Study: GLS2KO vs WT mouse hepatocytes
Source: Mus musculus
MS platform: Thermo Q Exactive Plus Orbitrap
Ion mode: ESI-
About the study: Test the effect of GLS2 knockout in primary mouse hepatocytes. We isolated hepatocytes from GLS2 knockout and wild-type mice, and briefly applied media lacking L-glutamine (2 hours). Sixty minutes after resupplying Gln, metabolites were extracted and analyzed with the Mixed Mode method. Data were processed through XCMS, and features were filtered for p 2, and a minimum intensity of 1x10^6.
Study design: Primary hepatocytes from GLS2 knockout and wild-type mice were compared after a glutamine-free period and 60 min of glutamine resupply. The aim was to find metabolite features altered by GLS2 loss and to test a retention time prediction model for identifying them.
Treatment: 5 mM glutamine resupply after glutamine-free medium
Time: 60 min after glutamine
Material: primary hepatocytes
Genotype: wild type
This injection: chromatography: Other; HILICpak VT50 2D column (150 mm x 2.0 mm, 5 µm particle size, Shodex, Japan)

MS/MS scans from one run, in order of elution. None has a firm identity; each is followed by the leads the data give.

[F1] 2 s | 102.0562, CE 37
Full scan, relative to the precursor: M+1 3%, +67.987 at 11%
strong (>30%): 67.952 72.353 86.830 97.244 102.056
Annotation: Ion formula C4H8NO2-; adduct and structure open. A better scan would help confirm this. Some main peaks are unassigned, so the spectrum may be mixed.

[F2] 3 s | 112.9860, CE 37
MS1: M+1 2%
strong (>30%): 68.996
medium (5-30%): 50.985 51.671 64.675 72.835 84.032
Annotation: [M-H]- of C2HF3O2; best candidate, uncertain: Trifluoroacetic acid, O=C(O)C(F)(F)F.
Peaks: 68.996: CF3- loss of CO2
Possible structures for C2HF3O2 [M-H]- (probability): 0.60 Trifluoroacetic acid, O=C(O)C(F)(F)F; 0.11 2,2-difluoro-2-hydroxyacetyl fluoride, O=C(F)C(O)(F)F; 0.04 3,3,4-trifluorodioxetane, FC1OOC1(F)F; 0.25 none of these

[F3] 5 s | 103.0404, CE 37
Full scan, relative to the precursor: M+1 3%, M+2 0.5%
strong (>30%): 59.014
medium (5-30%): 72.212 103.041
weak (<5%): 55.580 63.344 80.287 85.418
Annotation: Ion formula C4H7O3-; adduct and structure open. A better scan would help confirm this.
Peaks: 103.041: precursor; 59.014: C2H3O2- loss of C2H4O

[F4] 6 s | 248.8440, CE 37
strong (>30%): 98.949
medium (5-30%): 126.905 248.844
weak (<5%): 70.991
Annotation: Likely inorganic or metal-containing ion. A better scan would help confirm this.

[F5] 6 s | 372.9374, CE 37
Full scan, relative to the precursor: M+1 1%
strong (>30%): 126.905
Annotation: Likely inorganic or metal-containing ion.

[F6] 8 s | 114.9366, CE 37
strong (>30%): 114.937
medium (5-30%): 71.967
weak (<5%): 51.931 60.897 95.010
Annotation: Likely inorganic or metal-containing ion.

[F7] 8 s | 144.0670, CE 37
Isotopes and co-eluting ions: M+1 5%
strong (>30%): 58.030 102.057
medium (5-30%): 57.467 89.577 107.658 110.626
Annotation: [M-H]- of C6H11NO3; best candidate, uncertain: 4-acetamidobutanoate, CC(=O)NCCCC(=O)O.
Peaks: 102.057: C4H8NO2- loss of C2H2O; 58.030: C2H4NO- loss of C4H6O2
Possible structures for C6H11NO3 [M-H]- (probability): 0.69 4-acetamidobutanoate, CC(=O)NCCCC(=O)O; 0.03 2-acetamidobutanoic acid, CCC(NC(C)=O)C(=O)O; 0.03 3-acetamidobutanoic acid, CC(=O)NC(C)CC(=O)O; 0.25 none of these

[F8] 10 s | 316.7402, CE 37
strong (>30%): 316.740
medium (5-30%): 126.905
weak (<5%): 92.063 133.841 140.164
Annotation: Likely inorganic or metal-containing ion.

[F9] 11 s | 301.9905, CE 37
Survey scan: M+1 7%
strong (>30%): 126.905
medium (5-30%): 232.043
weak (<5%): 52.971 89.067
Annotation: Likely inorganic or metal-containing ion.

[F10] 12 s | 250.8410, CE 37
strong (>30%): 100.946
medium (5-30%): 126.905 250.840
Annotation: Likely inorganic or metal-containing ion.

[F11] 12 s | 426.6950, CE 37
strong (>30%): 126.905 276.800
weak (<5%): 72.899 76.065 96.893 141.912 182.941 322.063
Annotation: Likely inorganic or metal-containing ion.

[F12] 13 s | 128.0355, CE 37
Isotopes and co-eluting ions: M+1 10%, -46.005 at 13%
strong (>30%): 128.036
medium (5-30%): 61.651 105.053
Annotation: Ion formula probably C5H6NO3-. A better scan would help confirm this.

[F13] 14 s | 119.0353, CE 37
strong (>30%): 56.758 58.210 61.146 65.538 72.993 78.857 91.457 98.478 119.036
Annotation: Ion formula C4H7O4-; adduct and structure open. A better scan would help confirm this. Some main peaks are unassigned, so the spectrum may be mixed.

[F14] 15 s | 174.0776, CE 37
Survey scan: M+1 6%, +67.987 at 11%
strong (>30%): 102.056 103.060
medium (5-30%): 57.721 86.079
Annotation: C7H12NO4-; most likely C7H13NO4 as [M-H]-. No structure assigned. Some main peaks are unassigned, so the spectrum may be mixed.

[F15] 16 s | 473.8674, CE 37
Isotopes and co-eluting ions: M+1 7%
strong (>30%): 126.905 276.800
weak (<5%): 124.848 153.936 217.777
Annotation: Likely inorganic or metal-containing ion.

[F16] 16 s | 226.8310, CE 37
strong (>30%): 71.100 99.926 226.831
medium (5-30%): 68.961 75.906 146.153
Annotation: Likely inorganic or metal-containing ion.

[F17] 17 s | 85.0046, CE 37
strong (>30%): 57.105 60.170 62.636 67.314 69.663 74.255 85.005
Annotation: Ion formula C2HN2O2-; adduct and structure open. A better scan would help confirm this. Some main peaks are unassigned, so the spectrum may be mixed.

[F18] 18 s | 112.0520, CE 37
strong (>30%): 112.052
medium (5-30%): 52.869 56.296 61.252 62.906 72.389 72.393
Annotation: Ion formula probably C4H6N3O-. A better scan would help confirm this.

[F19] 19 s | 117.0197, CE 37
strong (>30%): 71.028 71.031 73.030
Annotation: Ion formula C4H5O4-; adduct and structure open. The spectrum may be mixed.

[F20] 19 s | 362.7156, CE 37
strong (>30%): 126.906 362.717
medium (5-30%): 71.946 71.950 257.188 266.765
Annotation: Likely inorganic or metal-containing ion.

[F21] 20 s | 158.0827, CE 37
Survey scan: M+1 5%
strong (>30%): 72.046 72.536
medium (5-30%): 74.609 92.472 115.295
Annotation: Ion formula C7H12NO3-; adduct and structure open. A better scan would help confirm this. Some main peaks are unassigned, so the spectrum may be mixed.

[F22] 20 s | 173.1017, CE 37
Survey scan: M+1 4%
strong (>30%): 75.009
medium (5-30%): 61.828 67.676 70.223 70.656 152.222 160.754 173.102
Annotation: C8H14NO3-; most likely C8H15NO3 as [M-H]-. No structure assigned. The selected precursor is its M+1 isotope peak.

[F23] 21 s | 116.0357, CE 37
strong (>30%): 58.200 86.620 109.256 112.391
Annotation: Ion formula probably C4H6NO3-. A better scan would help confirm this. Some main peaks are unassigned, so the spectrum may be mixed.

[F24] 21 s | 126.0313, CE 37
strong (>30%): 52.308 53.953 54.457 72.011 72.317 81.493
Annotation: Ion formula probably C4H4N3O2-. A better scan would help confirm this. Some main peaks are unassigned, so the spectrum may be mixed. The spectrum may be mixed.

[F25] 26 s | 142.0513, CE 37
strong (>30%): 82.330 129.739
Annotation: Ion formula probably C6H8NO3-. This ion alone may not settle the call. Some main peaks are unassigned, so the spectrum may be mixed.
